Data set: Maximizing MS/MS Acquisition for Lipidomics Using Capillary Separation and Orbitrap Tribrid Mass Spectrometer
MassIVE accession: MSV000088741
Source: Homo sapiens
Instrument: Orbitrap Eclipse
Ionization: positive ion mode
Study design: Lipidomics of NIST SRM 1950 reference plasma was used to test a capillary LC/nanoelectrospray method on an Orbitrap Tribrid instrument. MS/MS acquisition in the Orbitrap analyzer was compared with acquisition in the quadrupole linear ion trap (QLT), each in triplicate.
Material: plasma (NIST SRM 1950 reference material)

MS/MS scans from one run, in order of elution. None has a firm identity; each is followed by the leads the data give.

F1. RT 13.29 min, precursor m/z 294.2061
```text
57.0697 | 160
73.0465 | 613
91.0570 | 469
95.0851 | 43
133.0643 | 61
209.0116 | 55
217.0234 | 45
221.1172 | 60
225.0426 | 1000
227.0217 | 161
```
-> Best ion formula, uncertain: C17H28NO3+. Some main peaks are unassigned, so the spectrum may be mixed.

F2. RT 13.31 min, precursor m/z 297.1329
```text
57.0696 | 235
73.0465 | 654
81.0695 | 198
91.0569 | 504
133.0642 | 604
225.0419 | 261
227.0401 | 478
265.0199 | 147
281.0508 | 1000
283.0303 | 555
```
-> Small ions: 81.0695 C6H9+, 57.0696 C4H9+. Formula: undetermined. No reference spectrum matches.

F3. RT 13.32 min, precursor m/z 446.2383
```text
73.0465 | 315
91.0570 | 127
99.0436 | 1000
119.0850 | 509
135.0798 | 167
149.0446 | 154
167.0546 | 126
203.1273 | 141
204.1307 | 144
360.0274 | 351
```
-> Best ion formula, uncertain: C21H36NO9+. (p = 0.73)

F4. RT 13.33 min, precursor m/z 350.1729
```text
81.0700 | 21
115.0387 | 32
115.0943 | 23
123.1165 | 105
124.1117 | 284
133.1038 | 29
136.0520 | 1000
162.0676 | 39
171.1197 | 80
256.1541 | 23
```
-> Small ions: 124.1117 C8H14N+, 123.1165 C9H15+. Candidate ion formulas, none certain: C15H29NO6P+, score 0.23. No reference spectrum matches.

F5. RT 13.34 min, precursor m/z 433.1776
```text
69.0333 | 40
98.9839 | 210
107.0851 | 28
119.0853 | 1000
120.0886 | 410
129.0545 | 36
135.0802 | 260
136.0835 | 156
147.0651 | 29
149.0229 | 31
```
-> Small ions: 135.0802 C9H11O+, 119.0853 C9H11+. Formula: undetermined. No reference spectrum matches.

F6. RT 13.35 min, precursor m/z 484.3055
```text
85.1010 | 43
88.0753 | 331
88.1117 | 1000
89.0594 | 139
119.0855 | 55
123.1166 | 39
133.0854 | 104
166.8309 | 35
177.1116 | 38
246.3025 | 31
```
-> Small ions: 133.0854 C6H13O3+, 119.0855 C9H11+, 89.0594 C4H9O2+, 88.1117 C5H14N+, 88.0753 C4H10NO+. Formula: undetermined. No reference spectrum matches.

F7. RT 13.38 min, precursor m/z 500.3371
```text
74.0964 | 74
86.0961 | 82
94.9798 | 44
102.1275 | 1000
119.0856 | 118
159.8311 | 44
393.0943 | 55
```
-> Small ions: 119.0856 C9H11+, 102.1275 C6H16N+, 86.0961 C5H12N+, 74.0964 C4H12N+. Candidate ion formulas, none certain: C30H46NO5+, score 0.82. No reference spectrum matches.

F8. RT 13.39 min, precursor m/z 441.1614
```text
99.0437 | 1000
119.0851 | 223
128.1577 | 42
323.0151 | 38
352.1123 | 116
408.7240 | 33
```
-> Small ions: 119.0851 C9H11+, 99.0437 C5H7O2+. Candidate ion formulas, none certain: C18H25N4O9+, score 0.33. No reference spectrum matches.

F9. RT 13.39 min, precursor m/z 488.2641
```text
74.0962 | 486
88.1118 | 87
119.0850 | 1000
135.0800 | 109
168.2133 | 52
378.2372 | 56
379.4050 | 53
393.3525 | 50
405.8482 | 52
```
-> Small ions: 135.0800 C9H11O+, 119.0850 C9H11+, 88.1118 C5H14N+, 74.0962 C4H12N+. Candidate ion formulas, none certain: C27H38NO7+, score 0.76. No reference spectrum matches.

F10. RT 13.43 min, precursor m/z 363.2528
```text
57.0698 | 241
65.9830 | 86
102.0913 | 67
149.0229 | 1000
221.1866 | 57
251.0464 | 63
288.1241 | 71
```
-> [M+H]+ of C22H34O4; a weak lead is Diheptyl phthalate, CCCCCCCOC(=O)c1ccccc1C(=O)OCCCCCCC or something close to it. (p = 0.66).
Possible structures for C22H34O4 [M+H]+ (probability): Diheptyl phthalate, CCCCCCCOC(=O)c1ccccc1C(=O)OCCCCCCC 47%; Diisoheptyl phthalate, CC(C)CCCCOC(=O)c1ccccc1C(=O)OCCCCC(C)C 15%; 2-tetradecoxycarbonylbenzoic acid, CCCCCCCCCCCCCCOC(=O)c1ccccc1C(=O)O 4%; 2-(12-methyltridecoxycarbonyl)benzoic acid, CC(C)CCCCCCCCCCCOC(=O)c1ccccc1C(=O)O 3%; Hexyl octyl phthalate, CCCCCCCCOC(=O)c1ccccc1C(=O)OCCCCCC 3%; not listed 28%

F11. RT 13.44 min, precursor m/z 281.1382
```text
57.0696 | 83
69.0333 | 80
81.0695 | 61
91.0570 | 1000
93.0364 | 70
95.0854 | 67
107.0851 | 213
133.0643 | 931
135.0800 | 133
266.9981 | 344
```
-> Precursor loses C6H10O4 to 135.0800. Likely formula C15H20O5 ([M+H]+, ion C15H21O5+).

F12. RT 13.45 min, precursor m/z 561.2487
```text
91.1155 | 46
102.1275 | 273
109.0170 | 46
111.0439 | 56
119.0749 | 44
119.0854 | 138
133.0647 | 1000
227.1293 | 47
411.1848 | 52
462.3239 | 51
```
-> Small ions: 119.0854 C9H11+, 111.0439 C6H7O2+, 102.1275 C6H16N+. Candidate ion formulas, none certain: C30H39N2NaO5P+, score 0.33. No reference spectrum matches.

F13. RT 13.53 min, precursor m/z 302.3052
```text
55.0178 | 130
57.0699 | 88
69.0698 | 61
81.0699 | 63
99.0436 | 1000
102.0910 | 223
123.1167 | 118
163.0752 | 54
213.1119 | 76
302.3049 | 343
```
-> Ion formula C18H40NO2+; adduct and structure open.

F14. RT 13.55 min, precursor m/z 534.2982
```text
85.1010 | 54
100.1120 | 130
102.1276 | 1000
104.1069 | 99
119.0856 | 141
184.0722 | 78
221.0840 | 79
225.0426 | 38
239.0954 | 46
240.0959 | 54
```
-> Small ions: 119.0856 C9H11+, 104.1069 C5H14NO+, 102.1276 C6H16N+, 100.1120 C6H14N+, 85.1010 C6H13+. Formula: undetermined. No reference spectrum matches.

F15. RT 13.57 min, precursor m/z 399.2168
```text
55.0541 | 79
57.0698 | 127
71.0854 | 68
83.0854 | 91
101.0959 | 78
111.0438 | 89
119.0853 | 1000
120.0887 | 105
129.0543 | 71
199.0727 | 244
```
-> Best ion formula, uncertain: C24H31O5+. (p = 0.53).
Possible structures for C24H30O5 [M+H]+ (probability): CC12CCC3c4ccc(OC(=O)CCCCC(=O)O)cc4CCC3C1CCC2=O 28%; not listed 72%

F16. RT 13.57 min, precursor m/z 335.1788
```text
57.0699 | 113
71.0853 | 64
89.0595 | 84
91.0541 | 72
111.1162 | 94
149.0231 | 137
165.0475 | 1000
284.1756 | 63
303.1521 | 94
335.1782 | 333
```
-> Small ions: 111.1162 C8H15+, 91.0541 C7H7+, 89.0595 C4H9O2+, 71.0853 C5H11+, 57.0699 C4H9+. Candidate ion formulas, none certain: C18H27N2O2S+, score 0.34. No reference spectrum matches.

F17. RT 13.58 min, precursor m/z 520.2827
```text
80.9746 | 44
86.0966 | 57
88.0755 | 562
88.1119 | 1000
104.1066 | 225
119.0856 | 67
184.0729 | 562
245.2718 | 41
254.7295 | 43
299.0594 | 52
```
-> Small ions: 119.0856 C9H11+, 104.1066 C5H14NO+, 88.1119 C5H14N+, 88.0755 C4H10NO+, 86.0966 C5H12N+. Candidate ion formulas, none certain: C28H43NO6P+, score 0.45. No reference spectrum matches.

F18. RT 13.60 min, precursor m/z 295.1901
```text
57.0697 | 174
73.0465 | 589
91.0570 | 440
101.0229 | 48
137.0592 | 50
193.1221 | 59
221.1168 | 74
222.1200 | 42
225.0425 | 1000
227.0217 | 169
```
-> Likely siloxane background ion. (p = 0.95)

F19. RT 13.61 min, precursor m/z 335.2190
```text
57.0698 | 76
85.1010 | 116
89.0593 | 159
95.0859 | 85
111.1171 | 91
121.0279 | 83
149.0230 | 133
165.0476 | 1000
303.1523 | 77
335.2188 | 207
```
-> Best ion formula, uncertain: C18H32NaO4+. Another ion of the same compound would help confirm this.

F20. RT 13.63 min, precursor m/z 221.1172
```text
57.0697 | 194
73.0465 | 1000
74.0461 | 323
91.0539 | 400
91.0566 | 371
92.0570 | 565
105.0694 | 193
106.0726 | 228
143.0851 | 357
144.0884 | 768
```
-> Likely formula C13H16O3 ([M+H]+, ion C13H17O3+). Some main peaks are unassigned, so the spectrum may be mixed.

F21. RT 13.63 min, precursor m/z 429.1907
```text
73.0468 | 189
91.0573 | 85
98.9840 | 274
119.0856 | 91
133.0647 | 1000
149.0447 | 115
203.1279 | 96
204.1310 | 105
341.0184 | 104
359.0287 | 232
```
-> Small ions: 119.0856 C9H11+. Formula: undetermined. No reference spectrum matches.

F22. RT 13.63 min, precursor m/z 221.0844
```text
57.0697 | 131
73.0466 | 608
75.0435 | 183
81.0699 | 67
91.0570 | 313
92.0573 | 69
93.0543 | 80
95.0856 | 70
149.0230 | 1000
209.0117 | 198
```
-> Small ions: 95.0856 C7H11+, 93.0543 C3H9O3+, 81.0699 C6H9+, 75.0435 C3H7O2+, 57.0697 C4H9+. Formula: undetermined. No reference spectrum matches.

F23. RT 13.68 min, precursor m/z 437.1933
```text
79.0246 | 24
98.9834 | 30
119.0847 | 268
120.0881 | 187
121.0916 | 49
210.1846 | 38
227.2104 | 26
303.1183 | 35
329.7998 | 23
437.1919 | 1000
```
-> [M+Na]+ of C24H30O6; a weak lead is Dimethyldibenzylidene sorbitol, Cc1ccc(C2OC3COC(c4ccc(C)c(C)c4)OC3C(C(O)CO)O2)cc1C or something close to it. (p = 0.54).
Possible structures for C24H30O6 [M+Na]+ (probability): Dimethyldibenzylidene sorbitol, Cc1ccc(C2OC3COC(c4ccc(C)c(C)c4)OC3C(C(O)CO)O2)cc1C 23%; CCc1ccc(C2OC3COC(c4ccc(CC)cc4)OC3C(C(O)CO)O2)cc1 4%; not listed 73%

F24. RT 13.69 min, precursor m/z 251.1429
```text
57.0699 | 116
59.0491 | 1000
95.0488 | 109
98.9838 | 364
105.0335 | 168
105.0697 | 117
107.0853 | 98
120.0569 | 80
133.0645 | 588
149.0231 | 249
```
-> Best ion formula, uncertain: C18H19O+. (p = 0.66)

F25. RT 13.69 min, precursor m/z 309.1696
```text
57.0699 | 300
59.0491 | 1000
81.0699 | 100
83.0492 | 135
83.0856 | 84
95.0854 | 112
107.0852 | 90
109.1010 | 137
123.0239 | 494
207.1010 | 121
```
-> Best ion formula, uncertain: C17H25O5+. (p = 0.76)

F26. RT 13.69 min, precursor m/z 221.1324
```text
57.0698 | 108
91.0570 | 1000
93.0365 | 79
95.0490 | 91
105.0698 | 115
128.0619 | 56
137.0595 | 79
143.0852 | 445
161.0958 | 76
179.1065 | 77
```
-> Precursor loses C6H6 to 143.0852. Best ion formula, uncertain: C17H17+. This spectrum alone may not be enough to confirm it. Some main peaks are unassigned, so the spectrum may be mixed.

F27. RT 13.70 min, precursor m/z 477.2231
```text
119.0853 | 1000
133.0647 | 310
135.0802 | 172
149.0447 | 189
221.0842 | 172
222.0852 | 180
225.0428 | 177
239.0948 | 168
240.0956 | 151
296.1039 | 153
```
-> Small ions: 135.0802 C9H11O+, 119.0853 C9H11+. Formula: undetermined. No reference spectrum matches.

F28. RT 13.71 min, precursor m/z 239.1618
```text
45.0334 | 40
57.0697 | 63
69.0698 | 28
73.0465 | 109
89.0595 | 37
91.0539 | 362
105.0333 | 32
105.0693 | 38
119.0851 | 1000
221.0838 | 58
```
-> Small ions: 119.0851 C9H11+, 57.0697 C4H9+. Formula: undetermined. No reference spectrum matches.

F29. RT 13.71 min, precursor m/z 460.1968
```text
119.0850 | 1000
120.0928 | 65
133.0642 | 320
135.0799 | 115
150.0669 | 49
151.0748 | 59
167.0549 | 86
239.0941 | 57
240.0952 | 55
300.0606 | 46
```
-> Small ions: 135.0799 C9H11O+, 119.0850 C9H11+. Formula: undetermined. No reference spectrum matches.

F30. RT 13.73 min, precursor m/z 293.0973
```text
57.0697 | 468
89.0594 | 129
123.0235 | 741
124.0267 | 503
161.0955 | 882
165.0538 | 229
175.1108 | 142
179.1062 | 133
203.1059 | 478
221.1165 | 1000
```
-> Ion formula C19H14FO2+; adduct and structure open. This scan alone may not settle the call. Some main peaks are unassigned, so the spectrum may be mixed.
